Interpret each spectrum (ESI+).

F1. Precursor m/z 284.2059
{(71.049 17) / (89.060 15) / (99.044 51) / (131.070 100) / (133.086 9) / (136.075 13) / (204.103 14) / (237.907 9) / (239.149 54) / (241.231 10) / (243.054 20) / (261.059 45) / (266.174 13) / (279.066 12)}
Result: Best ion formula, uncertain: C12H30NO6+. This spectrum alone may not be enough to confirm it. RT 1.0 min.

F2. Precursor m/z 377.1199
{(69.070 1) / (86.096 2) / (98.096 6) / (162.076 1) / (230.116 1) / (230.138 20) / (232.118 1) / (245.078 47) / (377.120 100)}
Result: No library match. Formula: undetermined. Neutral losses: C5H8O4 to 245.078. Small ions: 98.096 C6H12N+. RT 1.6 min.

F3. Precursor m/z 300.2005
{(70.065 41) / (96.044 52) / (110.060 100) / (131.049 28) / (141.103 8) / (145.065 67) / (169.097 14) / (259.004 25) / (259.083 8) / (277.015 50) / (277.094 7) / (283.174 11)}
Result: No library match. Formula: undetermined. Neutral losses: NH3 to 283.174. Small ions: 110.060 C6H8NO+, 96.044 C5H6NO+, 70.065 C4H8N+. RT 1.7 min.

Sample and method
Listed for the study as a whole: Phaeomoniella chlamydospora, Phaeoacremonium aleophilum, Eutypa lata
Acquired on: Q Exactive
Run details: material: fungal culture extract
Study: Fungal Siderophores
Accession: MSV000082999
